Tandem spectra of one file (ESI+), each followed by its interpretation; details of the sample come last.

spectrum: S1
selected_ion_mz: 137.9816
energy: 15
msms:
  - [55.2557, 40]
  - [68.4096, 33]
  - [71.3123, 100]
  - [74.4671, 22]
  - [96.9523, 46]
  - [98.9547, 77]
Likely inorganic or metal-containing ion. A better scan would help confirm this. Estimated probability 0.78. RT = 888 s

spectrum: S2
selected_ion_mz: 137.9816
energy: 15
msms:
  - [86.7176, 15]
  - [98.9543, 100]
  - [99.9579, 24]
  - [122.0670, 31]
Likely inorganic or metal-containing ion. A better scan would help confirm this. Estimated probability 0.78. RT = 890 s

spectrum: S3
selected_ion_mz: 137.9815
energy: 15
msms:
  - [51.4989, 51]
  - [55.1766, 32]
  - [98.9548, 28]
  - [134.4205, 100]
Likely inorganic or metal-containing ion. A better scan would help confirm this. Estimated probability 0.78. RT = 891 s

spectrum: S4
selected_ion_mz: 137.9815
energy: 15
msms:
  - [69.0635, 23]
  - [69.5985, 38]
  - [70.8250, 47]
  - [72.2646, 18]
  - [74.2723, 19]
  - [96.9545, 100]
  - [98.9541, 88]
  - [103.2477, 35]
Likely inorganic or metal-containing ion. A better scan would help confirm this. Estimated probability 0.78. RT = 892 s

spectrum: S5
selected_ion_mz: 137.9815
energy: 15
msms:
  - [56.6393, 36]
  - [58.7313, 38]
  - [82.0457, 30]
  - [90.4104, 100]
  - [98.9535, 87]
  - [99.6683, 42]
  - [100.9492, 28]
Likely inorganic or metal-containing ion. A better scan would help confirm this. Estimated probability 0.78. RT = 894 s

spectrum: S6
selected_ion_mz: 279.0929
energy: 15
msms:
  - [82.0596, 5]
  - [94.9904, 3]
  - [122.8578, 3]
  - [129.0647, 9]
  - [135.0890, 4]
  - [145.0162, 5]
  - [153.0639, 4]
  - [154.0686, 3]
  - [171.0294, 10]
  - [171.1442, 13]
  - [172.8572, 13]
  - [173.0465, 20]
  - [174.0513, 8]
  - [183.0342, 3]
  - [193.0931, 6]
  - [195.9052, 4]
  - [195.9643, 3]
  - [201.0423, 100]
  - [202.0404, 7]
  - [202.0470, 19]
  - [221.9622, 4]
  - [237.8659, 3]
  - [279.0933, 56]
Ion formula C18H16OP+; adduct and structure open. A better scan would help confirm this. Some main peaks are unassigned, so the spectrum may be mixed. RT = 894 s

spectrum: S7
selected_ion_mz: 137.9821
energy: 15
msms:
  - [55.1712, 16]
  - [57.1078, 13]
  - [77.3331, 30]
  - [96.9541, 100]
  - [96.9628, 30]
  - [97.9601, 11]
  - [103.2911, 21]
Likely inorganic or metal-containing ion. A better scan would help confirm this. Estimated probability 0.78. RT = 895 s

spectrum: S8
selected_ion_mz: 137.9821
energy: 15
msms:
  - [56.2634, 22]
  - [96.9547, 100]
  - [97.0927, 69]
Likely inorganic or metal-containing ion. A better scan would help confirm this. Estimated probability 0.78. RT = 896 s

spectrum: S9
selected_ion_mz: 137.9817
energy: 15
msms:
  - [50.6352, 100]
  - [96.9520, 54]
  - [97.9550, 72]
Likely inorganic or metal-containing ion. A better scan would help confirm this. Estimated probability 0.78. RT = 897 s

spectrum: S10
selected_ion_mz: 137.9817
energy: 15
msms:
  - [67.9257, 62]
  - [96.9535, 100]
Likely inorganic or metal-containing ion. A better scan would help confirm this. Estimated probability 0.78. RT = 898 s

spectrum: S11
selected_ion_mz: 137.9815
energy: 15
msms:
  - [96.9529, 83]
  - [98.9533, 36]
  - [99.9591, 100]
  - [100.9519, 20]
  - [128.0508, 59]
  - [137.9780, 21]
Likely inorganic or metal-containing ion. A better scan would help confirm this. Estimated probability 0.78. RT = 899 s

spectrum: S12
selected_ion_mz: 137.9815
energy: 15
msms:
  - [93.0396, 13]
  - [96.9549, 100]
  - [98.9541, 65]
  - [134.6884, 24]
Likely inorganic or metal-containing ion. A better scan would help confirm this. Estimated probability 0.78. RT = 899 s

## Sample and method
MS platform: Waters SYNAPT G2-S
